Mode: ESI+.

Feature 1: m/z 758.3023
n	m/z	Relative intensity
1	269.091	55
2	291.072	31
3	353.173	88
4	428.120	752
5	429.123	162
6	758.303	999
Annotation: Ranked ion formulas (unconfirmed): C38H48NO15+ (score 0.13, explains 96%). RT = 6.9 min

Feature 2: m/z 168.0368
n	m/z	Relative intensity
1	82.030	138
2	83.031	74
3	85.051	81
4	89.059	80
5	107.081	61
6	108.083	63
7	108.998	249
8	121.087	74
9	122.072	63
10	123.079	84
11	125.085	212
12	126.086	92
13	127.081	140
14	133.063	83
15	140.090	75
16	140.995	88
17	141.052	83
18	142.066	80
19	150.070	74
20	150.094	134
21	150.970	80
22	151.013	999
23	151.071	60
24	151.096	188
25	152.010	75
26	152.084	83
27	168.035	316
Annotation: Small ions: 89.059 C4H9O2+. RT = 7.8 min

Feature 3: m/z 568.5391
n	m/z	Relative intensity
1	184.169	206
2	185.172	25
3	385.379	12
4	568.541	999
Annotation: Ranked ion formulas (unconfirmed): C39H70NO+ (score 0.11, explains 73%). RT = 7.8 min

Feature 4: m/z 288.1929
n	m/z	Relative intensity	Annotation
1	91.054	61	C7H7+ (loss of C11H19NO2)
2	95.050	70	C6H7O+ (loss of C12H19NO)
3	107.049	163	C7H7O+ (loss of C11H19NO)
4	119.086	999	C9H11+ (loss of C9H15NO2)
5	120.090	89
6	135.080	340	C9H11O+ (loss of C9H15NO)
Annotation: Ion formula probably C18H26NO2+. Estimated probability 0.51. RT = 6.3 min.
Ranked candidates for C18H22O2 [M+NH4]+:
- Dicumyl peroxide, CC(C)(OOC(C)(C)c1ccccc1)c1ccccc1 14%
- other 86%

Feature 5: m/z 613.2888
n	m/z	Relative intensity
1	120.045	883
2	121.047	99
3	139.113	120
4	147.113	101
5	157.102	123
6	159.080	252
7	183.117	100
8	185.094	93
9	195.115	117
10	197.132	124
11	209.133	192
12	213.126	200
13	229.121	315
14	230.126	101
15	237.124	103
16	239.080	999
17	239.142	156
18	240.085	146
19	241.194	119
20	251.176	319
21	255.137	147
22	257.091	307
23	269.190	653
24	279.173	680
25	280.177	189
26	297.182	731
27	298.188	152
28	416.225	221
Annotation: Small ions: 139.113 C9H15O+. RT = 7.5 min

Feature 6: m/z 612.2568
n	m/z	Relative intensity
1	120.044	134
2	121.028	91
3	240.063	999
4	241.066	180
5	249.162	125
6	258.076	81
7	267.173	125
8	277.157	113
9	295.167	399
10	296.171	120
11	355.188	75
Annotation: Ranked ion formulas (unconfirmed): C25H42NO16+ (score 0.11, explains 100%). RT = 7.2 min

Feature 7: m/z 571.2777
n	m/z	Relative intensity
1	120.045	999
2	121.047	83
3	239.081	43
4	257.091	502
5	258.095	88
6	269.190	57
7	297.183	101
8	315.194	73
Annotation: Ranked ion formulas (unconfirmed): C29H39N4O8+ (score 0.12, explains 100%). RT = 6.4 min

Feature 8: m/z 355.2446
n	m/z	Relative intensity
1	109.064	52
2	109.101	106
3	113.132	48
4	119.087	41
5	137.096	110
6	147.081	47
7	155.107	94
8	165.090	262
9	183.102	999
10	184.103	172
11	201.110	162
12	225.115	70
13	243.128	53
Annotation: Ranked ion formulas (unconfirmed): C20H35O5+ (score 0.16, explains 75%). RT = 6.3 min

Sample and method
Organism or sample type: Euphorbia milii
Instrument: Maxis II q-TOF
Study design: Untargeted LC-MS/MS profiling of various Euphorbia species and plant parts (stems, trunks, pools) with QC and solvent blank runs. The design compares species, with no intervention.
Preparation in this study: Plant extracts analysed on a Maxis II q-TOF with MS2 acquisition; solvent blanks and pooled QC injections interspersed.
Material: stem
Project: Various plant parts
Tags: Euphorbia, LC-MS
Accession: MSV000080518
